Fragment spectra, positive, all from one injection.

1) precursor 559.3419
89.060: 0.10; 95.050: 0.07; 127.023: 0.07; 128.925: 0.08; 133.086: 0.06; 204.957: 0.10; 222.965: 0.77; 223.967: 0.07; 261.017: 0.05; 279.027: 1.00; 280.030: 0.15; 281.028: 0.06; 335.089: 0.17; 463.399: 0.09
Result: Low-mass fragments fit 133.086 C6H13O3+, 95.050 C6H7O+, 89.060 C4H9O2+. No confident formula. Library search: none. Retention 427 s.

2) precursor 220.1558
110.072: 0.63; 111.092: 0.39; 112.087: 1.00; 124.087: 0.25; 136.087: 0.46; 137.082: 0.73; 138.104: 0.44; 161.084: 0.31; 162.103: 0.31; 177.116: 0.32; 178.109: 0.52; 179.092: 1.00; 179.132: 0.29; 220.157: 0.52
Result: Best ion formula, uncertain: C11H18N5+. Retention 437 s.

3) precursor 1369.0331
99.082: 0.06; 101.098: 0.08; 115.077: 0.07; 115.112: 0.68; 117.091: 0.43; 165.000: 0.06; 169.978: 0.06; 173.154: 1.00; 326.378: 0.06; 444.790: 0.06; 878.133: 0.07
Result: Low-mass fragments fit 173.154 C10H21O2+, 117.091 C6H13O2+, 115.112 C7H15O+. No confident formula. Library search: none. Retention 436 s.

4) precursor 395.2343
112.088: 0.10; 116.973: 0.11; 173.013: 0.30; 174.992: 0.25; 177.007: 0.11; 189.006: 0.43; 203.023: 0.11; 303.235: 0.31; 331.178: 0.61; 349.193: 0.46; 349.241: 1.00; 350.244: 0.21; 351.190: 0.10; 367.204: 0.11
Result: Neutral losses: C2H4 to 367.204, C2H6O to 349.193. No confident formula. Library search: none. Retention 429 s.

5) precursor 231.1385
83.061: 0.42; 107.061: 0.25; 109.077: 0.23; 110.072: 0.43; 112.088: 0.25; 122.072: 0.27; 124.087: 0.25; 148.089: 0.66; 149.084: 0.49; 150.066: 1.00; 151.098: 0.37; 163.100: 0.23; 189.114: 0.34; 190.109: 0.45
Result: Low-mass fragments fit 83.061 C4H7N2+. No confident formula. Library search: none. Retention 445 s.

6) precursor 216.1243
110.072: 0.27 (C5H8N3+); 134.071: 0.73 (C7H8N3+ loss of C4H6N2); 135.068: 0.31; 136.089: 0.24; 148.089: 0.19; 149.084: 0.34; 161.082: 0.19 (C8H9N4+ loss of C3H5N); 173.082: 0.26 (C9H9N4+ loss of C2H5N); 174.091: 0.26 (C9H10N4+•); 175.098: 0.87 (C9H11N4+ loss of C2H3N); 176.095: 0.57; 176.107: 0.38; 177.103: 0.33; 216.125: 1.00 (C11H14N5+ (precursor))
Result: Ion formula C11H14N5+; adduct and structure open. This scan alone may not settle the call. Retention 434 s.

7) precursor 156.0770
85.077: 0.05 (C4H9N2+ loss of C2HNO2); 87.056: 0.11 (C3H7N2O+ loss of C3H3NO); 87.093: 0.05; 97.076: 0.12 (C5H9N2+ loss of CHNO2); 98.097: 0.10; 110.072: 1.00 (C5H8N3+ loss of CH2O2); 111.076: 0.06; 111.092: 0.11; 112.088: 0.08; 114.067: 0.05 (C4H8N3O+ loss of C2H2O); 114.103: 0.12; 138.104: 0.08; 139.123: 0.07; 140.120: 0.06
Result: Tentatively histidine, NC(Cc1c[nH]cn1)C(=O)O (C6H9N3O2, [M+H]+). Retention 425 s.
Ranked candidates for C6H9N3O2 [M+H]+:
histidine, NC(Cc1c[nH]cn1)C(=O)O, p=54%
none of these, p=46%

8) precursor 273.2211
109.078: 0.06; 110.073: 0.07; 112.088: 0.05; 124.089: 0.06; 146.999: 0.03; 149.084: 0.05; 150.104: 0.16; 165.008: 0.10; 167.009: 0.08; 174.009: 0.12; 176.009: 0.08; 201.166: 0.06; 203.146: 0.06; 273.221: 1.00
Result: Best ion formula, uncertain: C19H29O+. This scan alone may not settle the call. Retention 432 s.

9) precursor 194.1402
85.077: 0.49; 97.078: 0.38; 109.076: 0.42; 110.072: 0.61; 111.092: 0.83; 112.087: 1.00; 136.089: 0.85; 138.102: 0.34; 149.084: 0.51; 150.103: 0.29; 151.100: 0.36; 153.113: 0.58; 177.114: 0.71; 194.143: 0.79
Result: Neutral losses: NH3 to 177.114. Low-mass fragments fit 153.113 C7H13N4+, 150.103 C8H12N3+, 138.102 C7H12N3+, 111.092 C6H11N2+, 109.076 C6H9N2+, 85.077 C4H9N2+. No confident formula. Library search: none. Retention 438 s.

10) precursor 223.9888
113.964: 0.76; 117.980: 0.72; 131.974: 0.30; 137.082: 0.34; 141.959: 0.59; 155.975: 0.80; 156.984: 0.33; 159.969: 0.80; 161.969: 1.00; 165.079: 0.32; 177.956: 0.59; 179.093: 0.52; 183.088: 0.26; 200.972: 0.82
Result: Reads as inorganic or metal-containing ion. Retention 428 s.

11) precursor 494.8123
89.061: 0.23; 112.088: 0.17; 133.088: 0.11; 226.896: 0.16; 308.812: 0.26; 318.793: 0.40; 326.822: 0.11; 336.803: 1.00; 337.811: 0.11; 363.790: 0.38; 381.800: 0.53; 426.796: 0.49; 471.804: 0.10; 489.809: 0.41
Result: Reads as inorganic or metal-containing ion. Retention 445 s.

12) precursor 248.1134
95.062: 0.08; 120.057: 0.06; 124.087: 0.29 (C6H10N3+); 136.089: 0.08; 137.082: 0.52 (C6H9N4+); 148.089: 0.06; 161.082: 1.00 (C8H9N4+ loss of C3H5NO2); 162.088: 0.08; 165.078: 0.10 (C7H9N4O+ loss of C4H5NO); 179.093: 0.73 (C8H11N4O+ loss of C3H3NO); 180.097: 0.09; 202.109: 0.11 (C10H12N5+ loss of CH2O2); 207.091: 0.08; 220.119: 0.31 (C10H14N5O+ loss of CO)
Result: Best ion formula, uncertain: C11H14N5O2+. Retention 435 s.

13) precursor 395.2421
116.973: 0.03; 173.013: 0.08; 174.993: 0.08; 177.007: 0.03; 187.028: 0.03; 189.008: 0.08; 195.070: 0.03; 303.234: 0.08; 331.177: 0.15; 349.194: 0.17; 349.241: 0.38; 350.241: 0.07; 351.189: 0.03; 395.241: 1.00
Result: Best ion formula, uncertain: C20H36NaO6+. This scan alone may not settle the call. Retention 440 s.

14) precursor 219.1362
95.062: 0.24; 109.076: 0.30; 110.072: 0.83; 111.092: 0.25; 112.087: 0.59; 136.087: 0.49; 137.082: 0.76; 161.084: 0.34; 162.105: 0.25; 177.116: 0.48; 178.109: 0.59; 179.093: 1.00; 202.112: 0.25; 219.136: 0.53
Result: Best ion formula, uncertain: C10H15N6+. Another ion of the same compound would help confirm this. Retention 445 s.

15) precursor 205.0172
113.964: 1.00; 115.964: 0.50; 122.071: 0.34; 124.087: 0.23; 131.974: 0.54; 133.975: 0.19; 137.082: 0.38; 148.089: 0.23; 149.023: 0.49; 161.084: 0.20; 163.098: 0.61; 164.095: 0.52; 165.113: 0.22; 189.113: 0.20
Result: Reads as iron adduct ion (FeC7H9N4+). This scan alone may not settle the call. Retention 438 s.

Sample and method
Listed for the study as a whole: Homo sapiens, environmental samples
MS platform: Orbitrap (Q-Exactive)
Preparation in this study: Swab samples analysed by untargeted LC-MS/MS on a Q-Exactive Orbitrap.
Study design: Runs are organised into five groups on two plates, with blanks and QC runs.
Material: swab
